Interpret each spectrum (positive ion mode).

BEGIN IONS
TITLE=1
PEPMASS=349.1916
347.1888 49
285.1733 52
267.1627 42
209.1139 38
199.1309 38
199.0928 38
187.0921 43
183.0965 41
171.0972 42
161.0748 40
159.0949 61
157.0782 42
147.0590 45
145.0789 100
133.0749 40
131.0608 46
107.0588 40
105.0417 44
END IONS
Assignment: Tentative composition C22H25N2O2+. Another ion of the same compound would help confirm this. Much of the strong signal is not assigned to this ion. Elutes at 186 s.

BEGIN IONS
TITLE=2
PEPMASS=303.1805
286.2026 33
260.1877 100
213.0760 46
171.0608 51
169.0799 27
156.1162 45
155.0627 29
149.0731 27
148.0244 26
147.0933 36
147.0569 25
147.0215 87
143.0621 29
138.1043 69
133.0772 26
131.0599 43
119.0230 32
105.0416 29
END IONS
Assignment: Unknown. Elutes at 189 s.

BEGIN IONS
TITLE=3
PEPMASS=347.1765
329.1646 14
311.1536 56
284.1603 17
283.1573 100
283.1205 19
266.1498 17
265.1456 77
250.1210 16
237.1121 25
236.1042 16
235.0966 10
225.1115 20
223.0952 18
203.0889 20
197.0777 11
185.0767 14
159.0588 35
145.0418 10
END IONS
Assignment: Tentative composition C22H23N2O2+. Another ion of the same compound would help confirm this. Elutes at 193 s.
Fragment ions: 265.1456 C18H19NO+•; 283.1573 C18H21NO2+•; 311.1536 C22H19N2+ loss of 2 H2O; 329.1646 C22H21N2O+ loss of H2O

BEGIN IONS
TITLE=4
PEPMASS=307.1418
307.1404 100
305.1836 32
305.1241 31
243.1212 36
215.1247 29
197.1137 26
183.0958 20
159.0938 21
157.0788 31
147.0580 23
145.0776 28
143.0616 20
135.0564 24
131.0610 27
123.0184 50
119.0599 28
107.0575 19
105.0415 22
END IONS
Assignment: Fragments with one fitting formula: 119.0599 C7H7N2+. Elutes at 177 s.

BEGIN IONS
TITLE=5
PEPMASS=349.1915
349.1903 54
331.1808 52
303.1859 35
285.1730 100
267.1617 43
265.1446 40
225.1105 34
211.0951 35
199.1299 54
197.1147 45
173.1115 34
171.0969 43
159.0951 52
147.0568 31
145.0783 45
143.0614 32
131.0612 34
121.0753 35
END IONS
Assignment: Tentative composition C22H25N2O2+. Another ion of the same compound would help confirm this. Much of the strong signal is not assigned to this ion. Elutes at 200 s.

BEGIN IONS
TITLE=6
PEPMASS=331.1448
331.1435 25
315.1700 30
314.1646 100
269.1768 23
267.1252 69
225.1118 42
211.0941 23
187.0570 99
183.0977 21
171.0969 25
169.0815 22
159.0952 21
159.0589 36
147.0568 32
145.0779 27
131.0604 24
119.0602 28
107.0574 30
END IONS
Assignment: Fragments with one fitting formula: 119.0602 C7H7N2+. Elutes at 199 s.

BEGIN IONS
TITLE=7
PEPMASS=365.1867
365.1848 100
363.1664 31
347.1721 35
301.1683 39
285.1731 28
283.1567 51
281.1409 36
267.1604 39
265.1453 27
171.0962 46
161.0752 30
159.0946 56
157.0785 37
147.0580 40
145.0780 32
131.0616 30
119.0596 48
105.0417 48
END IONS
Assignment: Tentative composition C22H25N2O3+. Elutes at 178 s.

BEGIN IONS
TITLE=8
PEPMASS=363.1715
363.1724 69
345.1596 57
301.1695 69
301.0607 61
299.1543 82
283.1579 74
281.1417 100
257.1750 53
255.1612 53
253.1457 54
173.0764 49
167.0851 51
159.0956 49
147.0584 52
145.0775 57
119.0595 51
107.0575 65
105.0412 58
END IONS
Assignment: Tentative composition C22H23N2O3+. Another ion of the same compound would help confirm this. Elutes at 188 s.

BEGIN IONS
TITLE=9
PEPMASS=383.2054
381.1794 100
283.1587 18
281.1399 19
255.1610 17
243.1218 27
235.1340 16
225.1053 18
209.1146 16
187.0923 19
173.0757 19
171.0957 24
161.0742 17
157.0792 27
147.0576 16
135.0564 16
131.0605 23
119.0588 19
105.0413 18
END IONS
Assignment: Unassigned. Elutes at 176 s.

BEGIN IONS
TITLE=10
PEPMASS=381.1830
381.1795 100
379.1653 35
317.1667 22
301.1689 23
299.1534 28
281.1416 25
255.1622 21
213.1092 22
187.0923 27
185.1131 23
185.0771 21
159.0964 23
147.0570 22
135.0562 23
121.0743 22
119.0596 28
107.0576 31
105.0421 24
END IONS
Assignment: Ion formula C22H25N2O4+; adduct and structure open. A better scan would help confirm this. Elutes at 181 s.

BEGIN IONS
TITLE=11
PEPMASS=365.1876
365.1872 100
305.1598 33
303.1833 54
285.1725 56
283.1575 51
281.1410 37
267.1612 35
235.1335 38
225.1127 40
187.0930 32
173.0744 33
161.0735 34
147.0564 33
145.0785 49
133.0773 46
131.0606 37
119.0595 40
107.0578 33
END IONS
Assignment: Tentative composition C22H25N2O3+. A better scan would help confirm this. Elutes at 179 s.

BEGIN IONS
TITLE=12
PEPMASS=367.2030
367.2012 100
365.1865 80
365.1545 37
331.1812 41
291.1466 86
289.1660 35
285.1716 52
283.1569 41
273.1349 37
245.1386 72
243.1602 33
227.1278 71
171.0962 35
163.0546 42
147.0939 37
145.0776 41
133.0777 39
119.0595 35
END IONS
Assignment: Ion formula C22H27N2O3+; adduct and structure open. A better scan would help confirm this. Elutes at 192 s.

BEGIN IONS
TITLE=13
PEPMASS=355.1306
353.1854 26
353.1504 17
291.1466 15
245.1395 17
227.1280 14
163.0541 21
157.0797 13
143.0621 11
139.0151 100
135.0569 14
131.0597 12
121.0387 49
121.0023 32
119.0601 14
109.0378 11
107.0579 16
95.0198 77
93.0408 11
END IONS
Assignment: Fragments with one fitting formula: 119.0601 C7H7N2+. Elutes at 175 s.

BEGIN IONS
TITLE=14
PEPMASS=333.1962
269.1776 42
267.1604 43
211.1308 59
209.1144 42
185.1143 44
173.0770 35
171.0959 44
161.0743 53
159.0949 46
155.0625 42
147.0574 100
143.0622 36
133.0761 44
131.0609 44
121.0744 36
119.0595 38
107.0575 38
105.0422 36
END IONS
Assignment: No confident match or formula. Elutes at 191 s.

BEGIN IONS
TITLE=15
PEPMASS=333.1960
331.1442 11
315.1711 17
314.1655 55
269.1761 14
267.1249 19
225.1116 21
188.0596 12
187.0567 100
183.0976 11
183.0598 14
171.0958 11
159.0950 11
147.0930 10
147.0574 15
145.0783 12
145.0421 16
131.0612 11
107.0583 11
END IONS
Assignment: Not annotated. Elutes at 200 s.

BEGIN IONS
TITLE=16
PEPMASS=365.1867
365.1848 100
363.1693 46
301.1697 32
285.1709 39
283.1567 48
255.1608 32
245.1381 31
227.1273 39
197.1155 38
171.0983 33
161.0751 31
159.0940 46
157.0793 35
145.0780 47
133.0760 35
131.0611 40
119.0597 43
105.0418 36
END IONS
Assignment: Ion formula C22H25N2O3+; adduct and structure open. A better scan would help confirm this. Elutes at 183 s.

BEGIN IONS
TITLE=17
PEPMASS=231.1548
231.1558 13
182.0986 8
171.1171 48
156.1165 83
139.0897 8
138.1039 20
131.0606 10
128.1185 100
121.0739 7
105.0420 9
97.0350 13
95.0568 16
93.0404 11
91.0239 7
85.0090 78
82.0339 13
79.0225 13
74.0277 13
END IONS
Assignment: Fragments with one fitting formula: 128.1185 C6H14N3+. Elutes at 200 s.

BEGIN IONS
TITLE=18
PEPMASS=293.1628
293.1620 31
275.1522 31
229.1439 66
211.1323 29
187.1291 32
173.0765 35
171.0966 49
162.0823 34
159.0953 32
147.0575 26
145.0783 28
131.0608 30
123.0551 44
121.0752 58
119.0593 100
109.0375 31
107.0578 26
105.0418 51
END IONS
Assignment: Losses from the precursor: H2O to 275.1522. Fragments with one fitting formula: 123.0551 C6H7N2O+. Elutes at 185 s.

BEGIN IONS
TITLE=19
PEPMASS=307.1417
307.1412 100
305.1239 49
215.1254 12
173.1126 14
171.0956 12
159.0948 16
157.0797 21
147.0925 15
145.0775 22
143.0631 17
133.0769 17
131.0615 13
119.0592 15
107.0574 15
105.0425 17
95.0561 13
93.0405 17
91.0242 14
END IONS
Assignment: Unknown. Elutes at 191 s.

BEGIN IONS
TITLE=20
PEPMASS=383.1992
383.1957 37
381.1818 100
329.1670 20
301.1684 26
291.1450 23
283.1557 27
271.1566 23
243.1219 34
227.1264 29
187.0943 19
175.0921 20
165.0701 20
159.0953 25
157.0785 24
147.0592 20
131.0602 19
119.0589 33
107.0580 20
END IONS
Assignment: Losses from the precursor: 3 H2O to 329.1670. Fragments with one fitting formula: 165.0701 C13H9+. Elutes at 185 s.

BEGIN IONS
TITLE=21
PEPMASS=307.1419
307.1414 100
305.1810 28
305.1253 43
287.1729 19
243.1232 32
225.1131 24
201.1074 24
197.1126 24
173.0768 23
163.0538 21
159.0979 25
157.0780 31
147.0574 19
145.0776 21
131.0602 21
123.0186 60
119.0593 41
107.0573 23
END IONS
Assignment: Fragments with one fitting formula: 123.0186 C5H3N2O2+. Elutes at 176 s.

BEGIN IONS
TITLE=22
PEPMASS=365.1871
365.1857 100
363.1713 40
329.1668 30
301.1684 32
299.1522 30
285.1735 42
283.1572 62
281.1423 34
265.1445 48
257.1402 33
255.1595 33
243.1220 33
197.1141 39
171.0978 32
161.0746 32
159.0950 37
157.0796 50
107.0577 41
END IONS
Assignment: Ion formula C22H25N2O3+; adduct and structure open. A better scan would help confirm this. Elutes at 184 s.

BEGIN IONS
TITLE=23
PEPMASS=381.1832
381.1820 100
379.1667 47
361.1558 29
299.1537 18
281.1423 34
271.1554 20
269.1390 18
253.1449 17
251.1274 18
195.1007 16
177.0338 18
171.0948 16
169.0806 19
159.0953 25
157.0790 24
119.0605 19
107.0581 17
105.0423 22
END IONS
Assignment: Tentative composition C22H25N2O4+. A better scan would help confirm this. Elutes at 179 s.

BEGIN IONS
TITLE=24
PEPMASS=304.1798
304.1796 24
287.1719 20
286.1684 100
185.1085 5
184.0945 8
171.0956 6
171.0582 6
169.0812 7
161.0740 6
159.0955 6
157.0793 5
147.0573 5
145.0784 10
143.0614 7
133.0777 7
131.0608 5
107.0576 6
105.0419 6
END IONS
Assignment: Losses from the precursor: H2O to 286.1684. Elutes at 184 s.

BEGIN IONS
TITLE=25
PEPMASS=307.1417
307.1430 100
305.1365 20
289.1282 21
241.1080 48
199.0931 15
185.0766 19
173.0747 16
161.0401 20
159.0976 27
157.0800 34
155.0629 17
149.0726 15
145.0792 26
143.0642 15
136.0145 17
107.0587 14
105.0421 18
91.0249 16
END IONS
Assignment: Unknown. Elutes at 179 s.

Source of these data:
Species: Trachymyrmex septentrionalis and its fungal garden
MS platform: impact HD
Material: fungus garden
Extract: dichloromethane:methanol 2:1
Latitude and longitude as deposited: 34.93 N, 79.36 W
Data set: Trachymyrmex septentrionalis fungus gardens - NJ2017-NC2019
